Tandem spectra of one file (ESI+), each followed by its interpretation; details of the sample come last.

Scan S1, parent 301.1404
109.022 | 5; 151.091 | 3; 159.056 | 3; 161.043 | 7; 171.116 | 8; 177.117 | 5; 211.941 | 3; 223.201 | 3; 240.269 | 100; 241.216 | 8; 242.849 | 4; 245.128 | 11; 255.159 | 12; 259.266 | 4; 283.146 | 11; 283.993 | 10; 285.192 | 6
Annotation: Tentative composition C16H22NaO4+. A better scan would help confirm this. Much of the strong signal is not assigned to this ion. RT = 14.0 min

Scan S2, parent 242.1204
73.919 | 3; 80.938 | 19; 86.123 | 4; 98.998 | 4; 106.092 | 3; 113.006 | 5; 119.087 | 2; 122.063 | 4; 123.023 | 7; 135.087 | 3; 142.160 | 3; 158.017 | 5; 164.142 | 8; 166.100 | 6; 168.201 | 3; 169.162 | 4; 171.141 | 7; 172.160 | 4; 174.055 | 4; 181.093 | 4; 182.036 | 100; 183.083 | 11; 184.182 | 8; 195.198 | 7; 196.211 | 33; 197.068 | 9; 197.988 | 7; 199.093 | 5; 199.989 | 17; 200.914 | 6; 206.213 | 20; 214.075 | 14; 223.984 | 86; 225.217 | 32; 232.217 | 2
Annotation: Tentative composition C12H20NO2S+. A better scan would help confirm this. Much of the strong signal is not assigned to this ion. RT = 14.0 min

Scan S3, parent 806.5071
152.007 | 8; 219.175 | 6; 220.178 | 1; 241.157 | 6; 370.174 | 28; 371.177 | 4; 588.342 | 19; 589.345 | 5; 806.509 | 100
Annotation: Tentatively CC(C)Cc1cc(Cn2c(=O)n(Cc3cc(CC(C)C)c(O)c(C(C)(C)C)c3)c(=O)n(Cc3cc(CC(C)C)c(O)c(C(C)(C)C)c3)c2=O)cc(C(C)(C)C)c1O or a related isomer (C48H69N3O6, [M+Na]+). Likely class: Benzene and substituted derivatives. RT = 14.0 min.
Annotated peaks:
  152.007 C3H3N3NaO3+
  219.175 C15H23O+
  241.157 C15H22NaO+
  370.174 C18H25N3NaO4+
  806.509 precursor
Chance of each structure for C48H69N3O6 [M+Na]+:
  Irganox 3114, CC(C)(C)c1cc(Cn2c(=O)n(Cc3cc(C(C)(C)C)c(O)c(C(C)(C)C)c3)c(=O)n(Cc3cc(C(C)(C)C)c(O)c(C(C)(C)C)c3)c2=O)cc(C(C)(C)C)c1O: 0.30
  CC(C)Cc1cc(Cn2c(=O)n(Cc3cc(CC(C)C)c(O)c(C(C)(C)C)c3)c(=O)n(Cc3cc(CC(C)C)c(O)c(C(C)(C)C)c3)c2=O)cc(C(C)(C)C)c1O: 0.03
  none of these: 0.67

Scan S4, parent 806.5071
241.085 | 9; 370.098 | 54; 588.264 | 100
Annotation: Tentative composition C48H69N3NaO6+. A better scan would help confirm this. Much of the strong signal is not assigned to this ion. RT = 14.0 min

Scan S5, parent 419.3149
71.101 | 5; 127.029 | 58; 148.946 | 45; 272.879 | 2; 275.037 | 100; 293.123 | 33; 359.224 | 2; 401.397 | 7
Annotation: Tentative composition C26H43O4+. A better scan would help confirm this. Much of the strong signal is not assigned to this ion. RT = 14.1 min

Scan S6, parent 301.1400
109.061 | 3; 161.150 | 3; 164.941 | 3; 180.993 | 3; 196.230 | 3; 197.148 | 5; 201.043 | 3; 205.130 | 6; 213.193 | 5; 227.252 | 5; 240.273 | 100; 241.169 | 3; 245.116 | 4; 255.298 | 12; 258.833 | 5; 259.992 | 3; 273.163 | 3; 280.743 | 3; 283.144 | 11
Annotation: Tentative composition C16H22NaO4+. A better scan would help confirm this. RT = 14.2 min

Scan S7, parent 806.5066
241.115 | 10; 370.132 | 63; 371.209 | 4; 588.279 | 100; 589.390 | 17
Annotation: Tentative composition C48H69N3NaO6+. A better scan would help confirm this. RT = 14.2 min

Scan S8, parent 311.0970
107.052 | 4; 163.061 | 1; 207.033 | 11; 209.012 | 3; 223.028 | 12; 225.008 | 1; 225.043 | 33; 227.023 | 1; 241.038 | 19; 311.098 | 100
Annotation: Likely siloxane background ion. RT = 14.3 min

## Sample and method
Species: Homo sapiens
MS platform: LTQ Velos ETD
Run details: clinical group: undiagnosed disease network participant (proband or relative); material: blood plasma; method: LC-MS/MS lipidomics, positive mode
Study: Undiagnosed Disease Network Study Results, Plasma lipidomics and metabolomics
